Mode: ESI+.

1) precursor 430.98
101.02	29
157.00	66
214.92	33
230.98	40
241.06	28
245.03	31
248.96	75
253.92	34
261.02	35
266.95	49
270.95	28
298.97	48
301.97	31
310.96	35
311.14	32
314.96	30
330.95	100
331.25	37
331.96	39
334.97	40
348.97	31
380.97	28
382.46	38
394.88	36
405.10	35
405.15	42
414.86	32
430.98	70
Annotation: Reads as inorganic or metal-containing ion. Confidence 0.65. It comes off at 8.6 min.

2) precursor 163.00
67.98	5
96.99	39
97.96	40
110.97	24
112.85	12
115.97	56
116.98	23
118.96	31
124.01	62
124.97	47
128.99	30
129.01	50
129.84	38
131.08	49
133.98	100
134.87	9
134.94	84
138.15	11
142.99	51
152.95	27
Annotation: Reads as inorganic or metal-containing ion. Confidence 0.65. It comes off at 8.7 min.

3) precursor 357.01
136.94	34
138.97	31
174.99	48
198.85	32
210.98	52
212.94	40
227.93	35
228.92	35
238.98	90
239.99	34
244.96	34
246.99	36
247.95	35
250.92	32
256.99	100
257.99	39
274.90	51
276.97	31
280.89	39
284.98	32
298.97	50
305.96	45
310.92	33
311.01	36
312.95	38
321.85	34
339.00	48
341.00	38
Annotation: Reads as inorganic or metal-containing ion. Confidence 0.65. It comes off at 8.8 min.

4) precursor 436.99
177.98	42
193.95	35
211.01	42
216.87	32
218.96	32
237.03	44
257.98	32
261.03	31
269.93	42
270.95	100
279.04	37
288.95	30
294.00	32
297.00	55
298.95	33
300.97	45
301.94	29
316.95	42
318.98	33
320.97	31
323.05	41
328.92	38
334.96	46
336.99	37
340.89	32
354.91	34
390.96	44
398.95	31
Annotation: Reads as inorganic or metal-containing ion. Confidence 0.65. It comes off at 9.1 min.

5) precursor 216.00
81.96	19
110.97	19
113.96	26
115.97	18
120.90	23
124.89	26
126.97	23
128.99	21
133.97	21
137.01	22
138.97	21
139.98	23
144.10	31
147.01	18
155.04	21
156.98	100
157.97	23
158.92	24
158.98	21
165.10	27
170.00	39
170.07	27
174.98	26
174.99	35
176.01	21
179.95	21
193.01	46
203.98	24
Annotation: Reads as inorganic or metal-containing ion. Confidence 0.65. It comes off at 9.1 min.

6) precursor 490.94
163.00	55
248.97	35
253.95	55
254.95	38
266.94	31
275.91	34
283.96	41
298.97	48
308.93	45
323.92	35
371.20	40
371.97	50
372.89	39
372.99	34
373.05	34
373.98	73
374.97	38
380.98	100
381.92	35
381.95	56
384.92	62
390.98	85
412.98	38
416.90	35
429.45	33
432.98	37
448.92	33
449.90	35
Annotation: Reads as inorganic or metal-containing ion. Confidence 0.65. It comes off at 9.2 min.

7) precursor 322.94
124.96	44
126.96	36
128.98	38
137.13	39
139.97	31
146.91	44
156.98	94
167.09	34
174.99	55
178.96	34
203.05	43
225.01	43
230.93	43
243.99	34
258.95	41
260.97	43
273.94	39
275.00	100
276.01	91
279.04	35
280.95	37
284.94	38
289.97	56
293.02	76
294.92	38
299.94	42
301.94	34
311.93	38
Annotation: Reads as inorganic or metal-containing ion. Confidence 0.65. It comes off at 9.2 min.

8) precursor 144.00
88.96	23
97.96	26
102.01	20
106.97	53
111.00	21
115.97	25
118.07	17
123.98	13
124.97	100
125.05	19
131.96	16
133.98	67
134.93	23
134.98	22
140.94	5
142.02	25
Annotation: Reads as inorganic or metal-containing ion. Confidence 0.65. It comes off at 9.3 min.

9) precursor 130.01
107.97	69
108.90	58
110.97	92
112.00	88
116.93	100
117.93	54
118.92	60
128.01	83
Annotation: Reads as inorganic or metal-containing ion. Confidence 0.65. It comes off at 9.4 min.

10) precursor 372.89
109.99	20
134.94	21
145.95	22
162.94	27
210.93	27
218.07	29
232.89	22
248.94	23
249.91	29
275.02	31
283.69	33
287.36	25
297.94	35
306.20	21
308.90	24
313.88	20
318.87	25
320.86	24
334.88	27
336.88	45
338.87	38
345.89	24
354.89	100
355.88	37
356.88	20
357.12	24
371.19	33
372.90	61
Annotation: Reads as inorganic or metal-containing ion. Confidence 0.65. It comes off at 9.5 min.

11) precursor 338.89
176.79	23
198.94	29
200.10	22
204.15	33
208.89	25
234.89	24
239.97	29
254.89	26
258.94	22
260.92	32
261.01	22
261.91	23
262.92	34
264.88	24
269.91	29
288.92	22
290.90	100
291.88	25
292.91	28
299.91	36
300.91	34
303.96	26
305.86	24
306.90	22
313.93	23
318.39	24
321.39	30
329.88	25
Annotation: Reads as inorganic or metal-containing ion. Confidence 0.65. It comes off at 9.6 min.

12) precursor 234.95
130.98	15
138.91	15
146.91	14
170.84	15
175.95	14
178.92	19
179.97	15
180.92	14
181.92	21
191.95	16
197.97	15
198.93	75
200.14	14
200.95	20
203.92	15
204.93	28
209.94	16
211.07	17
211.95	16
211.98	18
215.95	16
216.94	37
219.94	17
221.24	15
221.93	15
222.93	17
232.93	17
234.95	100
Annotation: Reads as inorganic or metal-containing ion. Confidence 0.65. It comes off at 9.7 min.

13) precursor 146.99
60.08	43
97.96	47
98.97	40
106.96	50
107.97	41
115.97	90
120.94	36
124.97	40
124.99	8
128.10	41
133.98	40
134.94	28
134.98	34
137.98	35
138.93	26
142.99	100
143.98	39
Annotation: Reads as inorganic or metal-containing ion. Confidence 0.65. It comes off at 9.8 min.

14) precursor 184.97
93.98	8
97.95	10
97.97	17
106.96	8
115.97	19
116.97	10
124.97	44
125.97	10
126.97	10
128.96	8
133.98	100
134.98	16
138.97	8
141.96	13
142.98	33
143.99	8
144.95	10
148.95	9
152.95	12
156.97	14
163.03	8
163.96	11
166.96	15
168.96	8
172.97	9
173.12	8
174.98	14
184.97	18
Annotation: Reads as inorganic or metal-containing ion. Confidence 0.80. It comes off at 9.9 min.

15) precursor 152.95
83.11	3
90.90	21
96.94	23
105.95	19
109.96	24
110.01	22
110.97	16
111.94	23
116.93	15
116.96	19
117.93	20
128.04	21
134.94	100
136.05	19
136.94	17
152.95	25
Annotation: Reads as inorganic or metal-containing ion. Confidence 0.65. It comes off at 9.9 min.

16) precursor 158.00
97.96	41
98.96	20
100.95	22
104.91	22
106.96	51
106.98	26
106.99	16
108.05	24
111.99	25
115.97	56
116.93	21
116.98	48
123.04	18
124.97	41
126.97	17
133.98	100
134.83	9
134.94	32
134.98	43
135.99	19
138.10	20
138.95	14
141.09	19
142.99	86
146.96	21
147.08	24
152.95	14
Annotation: Reads as inorganic or metal-containing ion. Confidence 0.80. It comes off at 10.0 min.

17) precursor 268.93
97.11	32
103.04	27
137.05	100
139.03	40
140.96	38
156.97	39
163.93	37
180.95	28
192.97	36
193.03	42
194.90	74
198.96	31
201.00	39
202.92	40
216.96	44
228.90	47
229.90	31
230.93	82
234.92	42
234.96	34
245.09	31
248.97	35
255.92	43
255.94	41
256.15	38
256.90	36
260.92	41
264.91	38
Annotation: Reads as inorganic or metal-containing ion. Confidence 0.65. It comes off at 10.0 min.

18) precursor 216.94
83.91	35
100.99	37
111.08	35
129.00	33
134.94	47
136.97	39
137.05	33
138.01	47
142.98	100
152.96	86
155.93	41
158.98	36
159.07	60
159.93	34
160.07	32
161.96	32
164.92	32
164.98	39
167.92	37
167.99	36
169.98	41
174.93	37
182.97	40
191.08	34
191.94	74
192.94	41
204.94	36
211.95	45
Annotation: Reads as inorganic or metal-containing ion. Confidence 0.65. It comes off at 10.1 min.

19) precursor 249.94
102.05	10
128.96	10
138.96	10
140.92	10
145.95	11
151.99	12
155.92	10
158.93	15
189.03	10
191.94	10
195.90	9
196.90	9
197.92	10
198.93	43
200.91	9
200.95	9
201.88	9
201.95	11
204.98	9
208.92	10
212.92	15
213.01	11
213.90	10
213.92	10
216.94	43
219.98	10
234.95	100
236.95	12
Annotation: Reads as inorganic or metal-containing ion. Confidence 0.65. It comes off at 10.3 min.

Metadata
Species: Mus musculus
Mass spectrometer: maXis
Material: serum
Study: Autism MIA mouse model 20140808
